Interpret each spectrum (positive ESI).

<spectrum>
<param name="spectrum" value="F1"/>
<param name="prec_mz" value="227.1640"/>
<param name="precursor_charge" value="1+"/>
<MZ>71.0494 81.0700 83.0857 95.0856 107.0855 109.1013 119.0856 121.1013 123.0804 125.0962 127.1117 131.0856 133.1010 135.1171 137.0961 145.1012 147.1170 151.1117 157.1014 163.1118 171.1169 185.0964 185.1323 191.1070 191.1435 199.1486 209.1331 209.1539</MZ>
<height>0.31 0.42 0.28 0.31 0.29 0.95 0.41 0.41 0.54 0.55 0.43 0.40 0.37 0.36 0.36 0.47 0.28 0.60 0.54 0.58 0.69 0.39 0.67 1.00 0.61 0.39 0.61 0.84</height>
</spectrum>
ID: C13H23O3+; most likely C13H22O3 as [M+H]+. No structure assigned. Confidence 0.84. It comes off at 11.1 min.
Annotated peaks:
  71.0494 = C4H7O+
  81.0700 = C6H9+
  83.0857 = C6H11+
  95.0856 = C7H11+
  107.0855 = C8H11+
  109.1013 = C8H13+
  119.0856 = C9H11+
  121.1013 = C9H13+
  123.0804 = C8H11O+
  125.0962 = C8H13O+
  127.1117 = C8H15O+
  131.0856 = C10H11+
  133.1010 = C10H13+
  135.1171 = C10H15+
  137.0961 = C9H13O+
  145.1012 = C11H13+
  147.1170 = C11H15+
  151.1117 = C10H15O+
  157.1014 = C12H13+
  163.1118 = C11H15O+
  191.1435 = C13H19O+
  209.1539 = C13H21O2+

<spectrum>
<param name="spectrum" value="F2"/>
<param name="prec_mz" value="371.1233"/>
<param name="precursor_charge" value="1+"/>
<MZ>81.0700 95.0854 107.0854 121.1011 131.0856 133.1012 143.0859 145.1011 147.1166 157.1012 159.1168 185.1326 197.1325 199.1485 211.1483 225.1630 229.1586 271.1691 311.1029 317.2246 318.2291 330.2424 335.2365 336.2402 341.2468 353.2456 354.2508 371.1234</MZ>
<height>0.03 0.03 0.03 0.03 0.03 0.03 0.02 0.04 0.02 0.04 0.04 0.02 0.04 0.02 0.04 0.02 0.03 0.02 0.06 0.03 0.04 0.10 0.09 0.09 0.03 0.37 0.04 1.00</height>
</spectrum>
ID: Neutral losses: C2H4O2 to 311.1029. Fragments with one fitting formula: 159.1168 C12H15+, 157.1012 C12H13+, 147.1166 C11H15+, 145.1011 C11H13+, 143.0859 C11H11+, 133.1012 C10H13+, 131.0856 C10H11+, 121.1011 C9H13+, 107.0854 C8H11+, 95.0854 C7H11+, 81.0700 C6H9+. Formula: undetermined. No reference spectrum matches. It comes off at 11.1 min.

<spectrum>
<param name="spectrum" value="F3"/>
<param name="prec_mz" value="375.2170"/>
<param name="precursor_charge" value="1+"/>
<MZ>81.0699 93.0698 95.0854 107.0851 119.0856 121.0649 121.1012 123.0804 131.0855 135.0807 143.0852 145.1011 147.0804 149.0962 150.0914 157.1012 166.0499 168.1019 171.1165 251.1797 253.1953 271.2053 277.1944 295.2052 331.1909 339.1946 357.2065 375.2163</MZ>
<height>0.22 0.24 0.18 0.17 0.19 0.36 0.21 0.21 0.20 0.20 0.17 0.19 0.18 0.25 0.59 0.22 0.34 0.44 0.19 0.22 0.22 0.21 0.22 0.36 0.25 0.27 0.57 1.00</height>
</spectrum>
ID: Tentative composition C22H31O5+. Another ion of the same compound would help confirm this. Confidence 0.67. It comes off at 11.1 min.
Annotated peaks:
  81.0699 = C6H9+
  93.0698 = C7H9+
  95.0854 = C7H11+
  107.0851 = C8H11+
  119.0856 = C9H11+
  121.0649 = C8H9O+
  121.1012 = C9H13+
  123.0804 = C8H11O+
  131.0855 = C10H11+
  135.0807 = C9H11O+
  143.0852 = C11H11+
  145.1011 = C11H13+
  147.0804 = C10H11O+
  149.0962 = C10H13O+
  157.1012 = C12H13+
  171.1165 = C13H15+
  251.1797 = C19H23+
  253.1953 = C19H25+
  271.2053 = C19H27O+
  277.1944 = C21H25+
  295.2052 = C21H27O+
  331.1909 = C20H27O4+
  339.1946 = C22H27O3+
  357.2065 = C22H29O4+
  375.2163 = precursor

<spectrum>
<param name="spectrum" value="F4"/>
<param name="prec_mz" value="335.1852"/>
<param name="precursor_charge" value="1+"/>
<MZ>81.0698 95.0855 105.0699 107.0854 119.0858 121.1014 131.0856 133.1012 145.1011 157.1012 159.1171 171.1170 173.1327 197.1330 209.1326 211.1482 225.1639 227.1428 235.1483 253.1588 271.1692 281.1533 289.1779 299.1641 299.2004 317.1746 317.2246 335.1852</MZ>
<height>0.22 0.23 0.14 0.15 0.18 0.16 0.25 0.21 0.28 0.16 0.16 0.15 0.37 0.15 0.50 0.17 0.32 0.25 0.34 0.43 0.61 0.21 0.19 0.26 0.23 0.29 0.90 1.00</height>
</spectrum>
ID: The ion is C19H27O5+. Confidence 0.94. It comes off at 11.1 min.
Annotated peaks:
  81.0698 = C6H9+
  95.0855 = C7H11+
  105.0699 = C8H9+
  107.0854 = C8H11+
  119.0858 = C9H11+
  121.1014 = C9H13+
  131.0856 = C10H11+
  133.1012 = C10H13+
  145.1011 = C11H13+
  157.1012 = C12H13+
  159.1171 = C12H15+
  171.1170 = C13H15+
  173.1327 = C13H17+
  197.1330 = C15H17+
  209.1326 = C16H17+
  211.1482 = C16H19+
  225.1639 = C17H21+
  227.1428 = C16H19O+
  235.1483 = C18H19+
  253.1588 = C18H21O+
  271.1692 = C18H23O2+
  281.1533 = C19H21O2+
  299.1641 = C19H23O3+
  317.1746 = C19H25O4+
  335.1852 = precursor

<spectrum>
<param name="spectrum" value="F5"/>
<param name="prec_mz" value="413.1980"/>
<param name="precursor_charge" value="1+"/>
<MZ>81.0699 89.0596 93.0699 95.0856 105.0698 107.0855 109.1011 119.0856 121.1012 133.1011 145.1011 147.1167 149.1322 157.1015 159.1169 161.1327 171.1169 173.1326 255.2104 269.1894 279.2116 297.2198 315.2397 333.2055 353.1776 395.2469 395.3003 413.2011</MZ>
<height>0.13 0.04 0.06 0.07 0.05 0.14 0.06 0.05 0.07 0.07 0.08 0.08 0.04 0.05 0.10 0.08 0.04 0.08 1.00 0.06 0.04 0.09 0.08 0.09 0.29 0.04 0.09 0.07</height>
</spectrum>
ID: Neutral losses: C2H4O2 to 353.1776. Fragments with one fitting formula: 173.1326 C13H17+, 161.1327 C12H17+, 159.1169 C12H15+, 147.1167 C11H15+, 145.1011 C11H13+, 133.1011 C10H13+, 121.1012 C9H13+, 109.1011 C8H13+, 107.0855 C8H11+, 95.0856 C7H11+, 93.0699 C7H9+, 81.0699 C6H9+. Ranked ion formulas (unconfirmed): C21H33O6S+ 0.26; C24H30ClN2O2+ 0.12. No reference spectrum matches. It comes off at 11.1 min.

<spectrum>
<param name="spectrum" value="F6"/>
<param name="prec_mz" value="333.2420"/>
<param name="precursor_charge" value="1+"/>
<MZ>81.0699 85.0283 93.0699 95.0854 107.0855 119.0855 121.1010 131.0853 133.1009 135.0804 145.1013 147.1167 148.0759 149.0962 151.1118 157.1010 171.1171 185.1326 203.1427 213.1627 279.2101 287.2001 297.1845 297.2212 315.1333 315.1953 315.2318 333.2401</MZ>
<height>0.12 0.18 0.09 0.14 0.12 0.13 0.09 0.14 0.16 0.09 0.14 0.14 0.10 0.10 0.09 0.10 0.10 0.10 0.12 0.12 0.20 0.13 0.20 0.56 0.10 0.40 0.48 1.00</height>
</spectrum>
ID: Neutral losses: H2O to 315.2318, 2 H2O to 297.2212, C2H6O to 287.2001, 3 H2O to 279.2101. Fragments with one fitting formula: 171.1171 C13H15+, 157.1010 C12H13+, 151.1118 C10H15O+, 149.0962 C10H13O+, 147.1167 C11H15+, 145.1013 C11H13+, 135.0804 C9H11O+, 133.1009 C10H13+, 131.0853 C10H11+, 121.1010 C9H13+, 119.0855 C9H11+, 107.0855 C8H11+, 95.0854 C7H11+, 93.0699 C7H9+, 85.0283 C4H5O2+, 81.0699 C6H9+. Formula: undetermined. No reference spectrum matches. It comes off at 11.2 min.

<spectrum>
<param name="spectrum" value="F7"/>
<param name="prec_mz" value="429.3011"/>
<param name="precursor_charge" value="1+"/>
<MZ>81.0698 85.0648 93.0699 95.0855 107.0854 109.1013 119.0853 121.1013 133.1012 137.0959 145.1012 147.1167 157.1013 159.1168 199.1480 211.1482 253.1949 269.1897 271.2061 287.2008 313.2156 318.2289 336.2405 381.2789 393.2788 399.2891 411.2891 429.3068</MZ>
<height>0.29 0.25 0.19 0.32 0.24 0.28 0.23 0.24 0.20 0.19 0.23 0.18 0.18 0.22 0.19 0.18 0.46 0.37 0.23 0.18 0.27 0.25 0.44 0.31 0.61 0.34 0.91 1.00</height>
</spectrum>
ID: Fragments with one fitting formula: 159.1168 C12H15+, 157.1013 C12H13+, 147.1167 C11H15+, 145.1012 C11H13+, 137.0959 C9H13O+, 133.1012 C10H13+, 121.1013 C9H13+, 119.0853 C9H11+, 109.1013 C8H13+, 107.0854 C8H11+, 95.0855 C7H11+, 93.0699 C7H9+, 85.0648 C5H9O+, 81.0698 C6H9+. Formula: undetermined. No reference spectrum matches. It comes off at 11.2 min.

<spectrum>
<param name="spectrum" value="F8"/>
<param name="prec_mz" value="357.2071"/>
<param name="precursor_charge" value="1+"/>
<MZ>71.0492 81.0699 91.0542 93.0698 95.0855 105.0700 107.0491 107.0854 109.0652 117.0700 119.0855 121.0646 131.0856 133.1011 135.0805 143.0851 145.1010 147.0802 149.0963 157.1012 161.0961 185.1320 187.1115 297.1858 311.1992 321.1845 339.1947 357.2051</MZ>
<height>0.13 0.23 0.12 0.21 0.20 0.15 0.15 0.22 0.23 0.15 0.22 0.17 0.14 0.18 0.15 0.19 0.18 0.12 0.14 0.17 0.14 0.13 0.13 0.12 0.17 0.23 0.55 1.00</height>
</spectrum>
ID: Tentative composition C22H29O4+. Possibly formed in the source. Confidence 0.79. It comes off at 11.2 min.
Annotated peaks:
  71.0492 = C4H7O+
  81.0699 = C6H9+
  91.0542 = C7H7+
  93.0698 = C7H9+
  95.0855 = C7H11+
  105.0700 = C8H9+
  107.0491 = C7H7O+
  107.0854 = C8H11+
  109.0652 = C7H9O+
  117.0700 = C9H9+
  119.0855 = C9H11+
  121.0646 = C8H9O+
  131.0856 = C10H11+
  133.1011 = C10H13+
  135.0805 = C9H11O+
  143.0851 = C11H11+
  145.1010 = C11H13+
  147.0802 = C10H11O+
  149.0963 = C10H13O+
  157.1012 = C12H13+
  161.0961 = C11H13O+
  185.1320 = C14H17+
  187.1115 = C13H15O+
  297.1858 = C20H25O2+
  321.1845 = C22H25O2+
  339.1947 = C22H27O3+
  357.2051 = precursor

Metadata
Organism: Homo sapiens
Material: meconium
Method: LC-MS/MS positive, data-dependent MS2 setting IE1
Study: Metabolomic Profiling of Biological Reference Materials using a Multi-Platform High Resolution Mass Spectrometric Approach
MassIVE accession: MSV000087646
